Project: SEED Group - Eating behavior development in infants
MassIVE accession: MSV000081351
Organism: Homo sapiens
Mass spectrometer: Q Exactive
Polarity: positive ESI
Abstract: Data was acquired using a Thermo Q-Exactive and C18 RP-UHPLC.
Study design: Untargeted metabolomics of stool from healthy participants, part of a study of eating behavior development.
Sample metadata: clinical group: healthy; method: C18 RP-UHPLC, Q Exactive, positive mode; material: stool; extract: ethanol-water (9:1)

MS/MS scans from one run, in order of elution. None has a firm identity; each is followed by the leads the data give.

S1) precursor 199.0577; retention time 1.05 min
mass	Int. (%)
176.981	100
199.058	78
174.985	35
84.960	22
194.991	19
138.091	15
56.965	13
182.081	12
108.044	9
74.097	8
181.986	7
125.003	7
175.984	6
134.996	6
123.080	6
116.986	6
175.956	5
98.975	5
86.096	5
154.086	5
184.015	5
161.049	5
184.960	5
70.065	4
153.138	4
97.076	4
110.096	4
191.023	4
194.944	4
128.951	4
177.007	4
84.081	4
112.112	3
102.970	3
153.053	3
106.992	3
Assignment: Low-mass fragments fit 108.044 C6H6NO+.

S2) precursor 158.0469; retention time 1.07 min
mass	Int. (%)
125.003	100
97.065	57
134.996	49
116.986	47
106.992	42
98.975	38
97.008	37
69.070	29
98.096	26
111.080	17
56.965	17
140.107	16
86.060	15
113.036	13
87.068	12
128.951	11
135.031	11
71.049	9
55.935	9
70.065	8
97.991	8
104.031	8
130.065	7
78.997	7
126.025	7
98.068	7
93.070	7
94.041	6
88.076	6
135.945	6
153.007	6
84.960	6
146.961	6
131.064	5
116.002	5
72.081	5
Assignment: Low-mass fragments fit 71.049 C4H7O+, 70.065 C4H8N+, 69.070 C5H9+.

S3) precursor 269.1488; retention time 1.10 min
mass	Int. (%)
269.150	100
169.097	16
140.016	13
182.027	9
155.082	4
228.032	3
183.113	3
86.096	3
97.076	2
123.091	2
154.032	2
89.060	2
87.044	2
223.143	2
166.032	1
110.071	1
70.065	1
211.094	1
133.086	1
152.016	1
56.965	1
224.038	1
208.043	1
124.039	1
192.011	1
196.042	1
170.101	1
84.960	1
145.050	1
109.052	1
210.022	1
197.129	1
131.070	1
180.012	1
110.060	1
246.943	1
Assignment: Likely formula C13H20N2O4 ([M+H]+, ion C13H21N2O4+). This scan alone may not settle the call. Estimated probability 0.72.
Fragment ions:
- 70.065 C4H8N+
- 86.096 C5H12N+
- 87.044 C4H7O2+
- 89.060 C4H9O2+
- 97.076 C5H9N2+
- 123.091 C7H11N2+
- 124.039 C6H6NO2+
- 155.082 C7H11N2O2+
- 169.097 C8H13N2O2+
- 183.113 C9H15N2O2+ loss of C4H6O2
- 269.150 C13H21N2O4+ precursor

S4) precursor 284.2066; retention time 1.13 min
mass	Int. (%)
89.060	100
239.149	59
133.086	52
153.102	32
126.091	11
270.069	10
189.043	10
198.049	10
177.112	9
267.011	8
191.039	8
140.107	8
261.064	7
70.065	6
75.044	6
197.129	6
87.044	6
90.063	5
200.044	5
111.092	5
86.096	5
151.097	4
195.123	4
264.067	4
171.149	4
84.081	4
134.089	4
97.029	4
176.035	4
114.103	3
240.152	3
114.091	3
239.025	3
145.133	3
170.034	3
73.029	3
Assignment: Tentatively 3,6,9,12,15-Pentaoxaheptadecan-1-ol, CCOCCOCCOCCOCCOCCO (C12H26O6, [M+NH4]+). Class: Organooxygen compounds. Estimated probability 0.50.
Fragment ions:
- 75.044 C3H7O2+
- 87.044 C4H7O2+
- 89.060 C4H9O2+
- 97.029 C5H5O2+
- 151.097 C6H15O4+
- 195.123 C8H19O5+ loss of C4H11NO
- 239.149 C10H23O6+ loss of C2H7N
Possible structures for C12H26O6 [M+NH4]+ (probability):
- 50% 3,6,9,12,15-Pentaoxaheptadecan-1-ol, CCOCCOCCOCCOCCOCCO
- 50% none of these

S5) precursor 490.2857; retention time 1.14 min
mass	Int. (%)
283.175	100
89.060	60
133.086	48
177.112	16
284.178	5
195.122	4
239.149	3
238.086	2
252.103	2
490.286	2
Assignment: Best ion formula, uncertain: C20H44NO12+. This ion alone may not settle the call. Estimated probability 0.58.
Fragment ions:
- 89.060 C4H9O2+
- 177.112 C8H17O4+
- 195.122 C8H19O5+
- 283.175 C12H27O7+
- 490.286 C20H44NO12+ precursor

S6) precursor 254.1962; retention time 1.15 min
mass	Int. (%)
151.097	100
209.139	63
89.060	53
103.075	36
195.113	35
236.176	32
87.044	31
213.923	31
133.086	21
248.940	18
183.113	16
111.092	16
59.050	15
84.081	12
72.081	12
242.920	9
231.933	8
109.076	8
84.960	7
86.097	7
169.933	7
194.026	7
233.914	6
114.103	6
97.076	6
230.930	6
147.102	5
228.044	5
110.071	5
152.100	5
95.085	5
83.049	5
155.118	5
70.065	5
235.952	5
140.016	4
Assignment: Likely formula C11H24O5 ([M+NH4]+, ion C11H28NO5+). Estimated probability 0.82.
Fragment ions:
- 59.050 C3H7O+
- 83.049 C5H7O+
- 87.044 C4H7O2+
- 89.060 C4H9O2+
- 95.085 C7H11+
- 103.075 C5H11O2+
- 151.097 C6H15O4+
- 209.139 C9H21O5+ loss of C2H7N

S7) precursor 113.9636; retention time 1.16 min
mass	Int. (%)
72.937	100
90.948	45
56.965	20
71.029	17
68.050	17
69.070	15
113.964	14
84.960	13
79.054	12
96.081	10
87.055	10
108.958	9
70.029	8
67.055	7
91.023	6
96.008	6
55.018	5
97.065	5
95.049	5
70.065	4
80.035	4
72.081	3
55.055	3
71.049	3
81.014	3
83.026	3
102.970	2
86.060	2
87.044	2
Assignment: Reads as iron adduct ion (FeC2H4NO+). Estimated probability 0.97.

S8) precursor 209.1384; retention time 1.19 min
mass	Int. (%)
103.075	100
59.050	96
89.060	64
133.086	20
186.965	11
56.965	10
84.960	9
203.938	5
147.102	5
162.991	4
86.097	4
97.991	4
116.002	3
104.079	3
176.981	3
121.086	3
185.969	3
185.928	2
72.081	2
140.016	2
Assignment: Likely COCCOCCOCCOCCO (C9H20O5, [M+H]+). Class: Organooxygen compounds. Estimated probability 0.81.
Fragment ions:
- 59.050 C3H7O+
- 89.060 C4H9O2+
- 103.075 C5H11O2+
- 147.102 C7H15O3+ loss of C2H6O2
Possible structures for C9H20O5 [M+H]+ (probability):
- 81% COCCOCCOCCOCCO
- 19% none of these

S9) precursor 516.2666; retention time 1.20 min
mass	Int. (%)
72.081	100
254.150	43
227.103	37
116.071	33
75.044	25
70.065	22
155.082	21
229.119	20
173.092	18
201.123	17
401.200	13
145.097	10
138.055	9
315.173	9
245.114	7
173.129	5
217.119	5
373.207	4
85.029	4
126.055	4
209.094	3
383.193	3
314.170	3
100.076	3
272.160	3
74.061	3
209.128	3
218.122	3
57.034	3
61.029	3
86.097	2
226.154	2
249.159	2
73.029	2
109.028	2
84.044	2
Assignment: Low-mass fragments fit 155.082 C7H11N2O2+, 145.097 C6H13N2O2+, 138.055 C7H8NO2+, 116.071 C5H10NO2+, 75.044 C3H7O2+, 72.081 C4H10N+, 70.065 C4H8N+.

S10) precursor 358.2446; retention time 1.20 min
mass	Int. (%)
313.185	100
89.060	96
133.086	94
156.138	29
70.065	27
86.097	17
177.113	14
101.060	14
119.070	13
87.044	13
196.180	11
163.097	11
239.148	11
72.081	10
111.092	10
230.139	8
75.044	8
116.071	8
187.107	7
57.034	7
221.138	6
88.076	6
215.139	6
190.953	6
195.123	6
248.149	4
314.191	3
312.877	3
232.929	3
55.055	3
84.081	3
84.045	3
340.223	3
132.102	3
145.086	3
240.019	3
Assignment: Best ion formula, uncertain: C15H36NO8+. This scan alone may not settle the call. Estimated probability 0.60.
Fragment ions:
- 57.034 C3H5O+
- 75.044 C3H7O2+
- 87.044 C4H7O2+
- 89.060 C4H9O2+
- 101.060 C5H9O2+
- 119.070 C5H11O3+
- 156.138 C9H18NO+
- 163.097 C7H15O4+
- 177.113 C8H17O4+
- 195.123 C8H19O5+
- 239.148 C10H23O6+
- 313.185 C13H29O8+ loss of C2H7N

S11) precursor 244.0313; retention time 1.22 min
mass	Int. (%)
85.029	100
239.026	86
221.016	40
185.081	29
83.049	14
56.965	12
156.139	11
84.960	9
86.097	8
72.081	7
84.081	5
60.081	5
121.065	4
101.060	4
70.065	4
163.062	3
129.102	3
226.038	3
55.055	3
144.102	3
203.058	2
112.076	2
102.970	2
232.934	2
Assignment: Low-mass fragments fit 85.029 C4H5O2+.

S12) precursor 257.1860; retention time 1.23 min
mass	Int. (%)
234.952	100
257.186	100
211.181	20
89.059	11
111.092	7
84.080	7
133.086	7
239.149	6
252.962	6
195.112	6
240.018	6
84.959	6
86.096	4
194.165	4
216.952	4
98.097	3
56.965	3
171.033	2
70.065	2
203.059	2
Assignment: Mass differences fit CH2O2 to 211.181. Low-mass fragments fit 111.092 C6H11N2+, 84.080 C5H10N+.

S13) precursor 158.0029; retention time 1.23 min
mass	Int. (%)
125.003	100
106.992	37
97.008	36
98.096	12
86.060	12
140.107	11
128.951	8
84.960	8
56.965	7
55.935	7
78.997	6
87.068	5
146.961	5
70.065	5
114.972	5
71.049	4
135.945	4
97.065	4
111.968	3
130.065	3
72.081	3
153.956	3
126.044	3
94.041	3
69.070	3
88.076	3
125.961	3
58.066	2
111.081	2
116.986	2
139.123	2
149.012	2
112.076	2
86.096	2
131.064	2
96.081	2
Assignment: Unknown.

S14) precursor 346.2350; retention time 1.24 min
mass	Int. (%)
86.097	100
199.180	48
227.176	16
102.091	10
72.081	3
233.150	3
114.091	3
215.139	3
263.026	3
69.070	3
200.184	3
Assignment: Tentatively Leu-Leu-Thr, CC(C)CC(N)C(=O)NC(CC(C)C)C(=O)NC(C(=O)O)C(C)O or a related isomer (C16H31N3O5, [M+H]+). Estimated probability 0.50.
Fragment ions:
- 86.097 C5H12N+
- 102.091 C5H12NO+
- 199.180 C11H23N2O+
- 227.176 C12H23N2O2+

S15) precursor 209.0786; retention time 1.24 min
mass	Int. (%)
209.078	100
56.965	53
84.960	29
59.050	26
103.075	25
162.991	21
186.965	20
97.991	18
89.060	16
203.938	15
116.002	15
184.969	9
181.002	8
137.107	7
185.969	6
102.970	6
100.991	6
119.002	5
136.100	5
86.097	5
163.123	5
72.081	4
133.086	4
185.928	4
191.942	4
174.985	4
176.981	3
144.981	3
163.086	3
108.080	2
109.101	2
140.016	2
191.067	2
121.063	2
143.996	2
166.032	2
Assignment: Best ion formula, uncertain: C9H14NaO4+. This ion alone may not settle the call.

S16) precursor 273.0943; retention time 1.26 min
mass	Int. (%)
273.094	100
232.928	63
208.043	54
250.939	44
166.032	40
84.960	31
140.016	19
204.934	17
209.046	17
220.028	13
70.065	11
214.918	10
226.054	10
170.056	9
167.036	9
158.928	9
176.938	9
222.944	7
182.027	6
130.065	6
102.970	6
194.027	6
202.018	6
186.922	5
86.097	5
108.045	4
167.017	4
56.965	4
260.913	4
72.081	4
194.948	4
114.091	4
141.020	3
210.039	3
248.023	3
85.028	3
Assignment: Likely inorganic or metal-containing ion. This scan alone may not settle the call. Estimated probability 0.78.
